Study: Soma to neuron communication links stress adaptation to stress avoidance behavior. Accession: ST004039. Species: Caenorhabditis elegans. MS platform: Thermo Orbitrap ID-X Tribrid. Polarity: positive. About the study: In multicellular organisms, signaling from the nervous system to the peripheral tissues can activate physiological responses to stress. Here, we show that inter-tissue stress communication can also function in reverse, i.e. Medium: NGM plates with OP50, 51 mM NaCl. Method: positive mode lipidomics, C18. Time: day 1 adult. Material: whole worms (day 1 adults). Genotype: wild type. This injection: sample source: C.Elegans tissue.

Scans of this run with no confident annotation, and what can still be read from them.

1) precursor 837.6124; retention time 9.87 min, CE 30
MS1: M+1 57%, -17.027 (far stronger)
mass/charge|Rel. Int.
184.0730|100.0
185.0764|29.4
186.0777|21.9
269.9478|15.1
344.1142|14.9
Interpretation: C47H86N2O8P+; most likely C47H82NO8P as [M+NH4]+. No structure assigned. This scan alone may not settle the call.

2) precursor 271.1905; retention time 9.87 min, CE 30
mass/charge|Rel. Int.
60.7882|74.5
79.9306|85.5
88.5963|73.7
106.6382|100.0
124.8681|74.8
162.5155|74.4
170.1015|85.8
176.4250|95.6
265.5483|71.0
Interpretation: Tentative composition C15H27O4+. This ion alone may not settle the call. Much of the strong signal is not assigned to this ion. The spectrum may be mixed.

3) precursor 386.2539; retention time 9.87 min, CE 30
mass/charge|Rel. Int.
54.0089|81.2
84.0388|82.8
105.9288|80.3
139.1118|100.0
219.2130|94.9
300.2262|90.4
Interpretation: Tentative composition C20H36NO6+. This scan alone may not settle the call. Much of the strong signal is not assigned to this ion. The spectrum may be mixed.

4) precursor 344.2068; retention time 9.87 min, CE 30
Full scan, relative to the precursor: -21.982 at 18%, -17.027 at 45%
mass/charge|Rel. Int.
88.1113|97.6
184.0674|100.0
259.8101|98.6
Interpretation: Tentative composition C17H30NO6+. This ion alone may not settle the call. Much of the strong signal is not assigned to this ion.

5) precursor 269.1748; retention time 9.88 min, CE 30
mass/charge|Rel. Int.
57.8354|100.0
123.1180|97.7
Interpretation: Tentative composition C15H25O4+. This ion alone may not settle the call. Much of the strong signal is not assigned to this ion. The spectrum may be mixed.

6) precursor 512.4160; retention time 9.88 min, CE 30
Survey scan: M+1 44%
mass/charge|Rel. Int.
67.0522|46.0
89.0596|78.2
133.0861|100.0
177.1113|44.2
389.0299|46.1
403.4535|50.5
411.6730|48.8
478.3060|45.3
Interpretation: Assigned ions: 177.1113 C8H17O4+, 133.0861 C6H13O3+, 89.0596 C4H9O2+. Tentative composition C26H58NO8+. Much of the strong signal is not assigned to this ion.

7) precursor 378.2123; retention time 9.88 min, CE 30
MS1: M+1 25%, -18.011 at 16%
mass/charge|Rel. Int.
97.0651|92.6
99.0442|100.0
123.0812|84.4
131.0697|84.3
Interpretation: The ion is C17H32NO8+. This scan alone may not settle the call.
Ranked candidates for C17H28O8 [M+NH4]+: C(OCC(COCC1CO1)(COCC1CO1)COCC1CO1)C1CO1 (0.20); none of these (0.80)

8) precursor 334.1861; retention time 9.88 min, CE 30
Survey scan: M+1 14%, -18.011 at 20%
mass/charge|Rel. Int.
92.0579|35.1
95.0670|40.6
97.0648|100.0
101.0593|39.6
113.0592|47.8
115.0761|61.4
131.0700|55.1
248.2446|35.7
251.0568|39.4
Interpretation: Tentative composition C15H28NO7+. This scan alone may not settle the call.

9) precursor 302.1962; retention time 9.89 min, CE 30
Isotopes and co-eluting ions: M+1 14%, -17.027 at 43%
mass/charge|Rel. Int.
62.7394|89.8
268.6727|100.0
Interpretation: Tentative composition C15H28NO5+. This scan alone may not settle the call. Much of the strong signal is not assigned to this ion.

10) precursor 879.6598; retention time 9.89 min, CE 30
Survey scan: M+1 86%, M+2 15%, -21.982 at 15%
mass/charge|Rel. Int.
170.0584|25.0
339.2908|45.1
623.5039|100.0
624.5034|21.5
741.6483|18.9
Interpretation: Tentative composition C50H92N2O8P+. This scan alone may not settle the call.

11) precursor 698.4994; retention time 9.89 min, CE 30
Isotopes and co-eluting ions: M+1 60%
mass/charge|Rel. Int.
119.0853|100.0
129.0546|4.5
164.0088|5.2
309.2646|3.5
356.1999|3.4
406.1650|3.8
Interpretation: Tentative composition C42H68NO7+. This scan alone may not settle the call.

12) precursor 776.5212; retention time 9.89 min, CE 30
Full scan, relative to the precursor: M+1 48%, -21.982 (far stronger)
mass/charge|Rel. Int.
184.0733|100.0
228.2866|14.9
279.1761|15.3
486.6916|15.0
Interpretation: Tentative composition C42H76NNaO8P+. Class: Glycerophospholipids. This ion alone may not settle the call.

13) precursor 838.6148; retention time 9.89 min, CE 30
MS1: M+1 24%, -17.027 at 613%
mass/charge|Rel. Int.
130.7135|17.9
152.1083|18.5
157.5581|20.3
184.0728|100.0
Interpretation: Tentative composition C47H86N2O8P+.

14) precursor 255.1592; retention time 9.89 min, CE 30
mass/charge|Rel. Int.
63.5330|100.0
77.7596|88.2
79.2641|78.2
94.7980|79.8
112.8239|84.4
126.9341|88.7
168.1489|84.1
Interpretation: Tentative composition C14H23O4+. This scan alone may not settle the call. Much of the strong signal is not assigned to this ion. The spectrum may be mixed.

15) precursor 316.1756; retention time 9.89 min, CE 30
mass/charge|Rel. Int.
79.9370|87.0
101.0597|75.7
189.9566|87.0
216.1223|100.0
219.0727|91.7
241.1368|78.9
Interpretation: Tentative composition C15H26NO6+. This scan alone may not settle the call. The spectrum may be mixed.
